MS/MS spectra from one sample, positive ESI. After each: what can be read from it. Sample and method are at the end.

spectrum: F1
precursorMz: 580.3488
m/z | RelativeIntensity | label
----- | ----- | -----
81.0701 | 0.25 | C6H9+
85.0649 | 0.72 | C5H9O+
93.0700 | 0.39 | C7H9+
95.0492 | 0.44 | C6H7O+
95.0855 | 0.40 | C7H11+
99.0441 | 0.62 | C5H7O2+
107.0855 | 0.47 | C8H11+
109.0648 | 0.66 | C7H9O+
111.0804 | 0.40 | C7H11O+
119.0855 | 0.30 | C9H11+
121.1012 | 0.38 | 
123.0804 | 0.50 | 
125.0598 | 0.28 | 
125.0961 | 0.38 | 
127.0755 | 0.29 | 
133.1012 | 0.37 | 
135.0805 | 0.39 | 
137.0962 | 0.27 | 
145.1012 | 0.31 | 
147.1169 | 0.25 | C11H15+
149.0962 | 0.48 | 
151.0755 | 0.26 | 
151.1118 | 0.34 | C10H15O+
153.0911 | 0.37 | 
159.1169 | 0.31 | C12H15+
161.0963 | 0.27 | C11H13O+
163.1119 | 0.26 | C11H15O+
165.0911 | 0.62 | 
167.1067 | 0.83 | 
175.1118 | 0.28 | C12H15O+
179.1067 | 0.26 | C11H15O2+
183.1017 | 1.00 | 
205.1223 | 0.26 | C13H17O2+
209.1170 | 0.31 | C12H17O3+
251.1640 | 0.28 | C15H23O3+
267.1586 | 0.27 | C15H23O4+
Interpretation: Best ion formula, uncertain: C31H50NO9+. Confidence 0.81. Retention 10.2 min.

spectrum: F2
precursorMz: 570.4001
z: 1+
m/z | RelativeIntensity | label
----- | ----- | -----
81.0702 | 0.12 | C6H9+
85.0650 | 0.30 | C5H9O+
85.1014 | 0.22 | C6H13+
89.0598 | 1.00 | 
93.0699 | 0.15 | C7H9+
95.0492 | 0.13 | C6H7O+
95.0856 | 0.21 | C7H11+
99.0441 | 0.20 | C5H7O2+
105.0699 | 0.12 | C8H9+
107.0855 | 0.21 | C8H11+
109.0650 | 0.18 | C7H9O+
111.0807 | 0.23 | C7H11O+
119.0857 | 0.14 | C9H11+
121.0647 | 0.11 | 
121.1013 | 0.20 | 
123.0804 | 0.16 | 
125.0962 | 0.25 | 
127.0757 | 0.21 | 
133.0860 | 0.63 | 
133.1011 | 0.18 | 
137.0962 | 0.11 | 
141.0914 | 0.12 | C8H13O2+
147.1170 | 0.13 | C11H15+
149.0965 | 0.14 | 
151.1120 | 0.26 | C10H15O+
153.0913 | 0.17 | 
165.0909 | 0.14 | 
167.1068 | 0.21 | 
169.1225 | 0.16 | C10H17O2+
173.1326 | 0.11 | C13H17+
177.1129 | 0.18 | 
183.1019 | 0.26 | 
189.1278 | 0.15 | C13H17O+
205.1223 | 0.11 | C13H17O2+
207.1381 | 0.15 | C13H19O2+
371.2262 | 0.14 | 
Interpretation: Best ion formula, uncertain: C31H56NO8+. Confidence 0.79. Retention 11.0 min.

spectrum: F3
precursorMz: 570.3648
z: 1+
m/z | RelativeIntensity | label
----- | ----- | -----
81.0701 | 0.40 | C6H9+
85.0649 | 0.80 | C5H9O+
93.0700 | 0.63 | C7H9+
95.0492 | 0.51 | C6H7O+
95.0856 | 0.59 | C7H11+
99.0441 | 0.92 | C5H7O2+
107.0856 | 0.59 | C8H11+
109.0648 | 0.76 | C7H9O+
111.0805 | 0.64 | C7H11O+
119.0856 | 0.43 | C9H11+
121.0649 | 0.38 | 
121.1012 | 0.57 | 
123.0805 | 0.67 | 
125.0962 | 0.70 | 
127.0754 | 0.41 | 
133.1012 | 0.53 | 
135.0805 | 0.47 | 
137.0963 | 0.35 | 
141.0910 | 0.36 | C8H13O2+
145.1012 | 0.43 | 
149.0962 | 0.56 | 
151.1119 | 0.63 | C10H15O+
153.0912 | 0.62 | 
159.1170 | 0.40 | C12H15+
163.1119 | 0.36 | C11H15O+
165.0912 | 0.64 | 
167.1068 | 0.77 | 
169.1224 | 0.39 | C10H17O2+
179.1069 | 0.39 | C11H15O2+
183.1019 | 1.00 | 
189.1274 | 0.42 | C13H17O+
205.1225 | 0.49 | C13H17O2+
207.1381 | 0.47 | C13H19O2+
209.1171 | 0.38 | C12H17O3+
223.1324 | 0.48 | C13H19O3+
503.3335 | 0.36 | 
Interpretation: Best ion formula, uncertain: C30H52NO9+. This ion alone may not settle the call. Confidence 0.64. Retention 10.3 min.

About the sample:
Source given for the study: environmental samples
Mass spectrometer: Q Exactive
Study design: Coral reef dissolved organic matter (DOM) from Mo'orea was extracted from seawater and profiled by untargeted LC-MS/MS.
Method: Q Exactive LC-MS/MS, PPL extract
Material: seawater DOM (PPL extract)
Setting: coral reef, Mo'orea
Title: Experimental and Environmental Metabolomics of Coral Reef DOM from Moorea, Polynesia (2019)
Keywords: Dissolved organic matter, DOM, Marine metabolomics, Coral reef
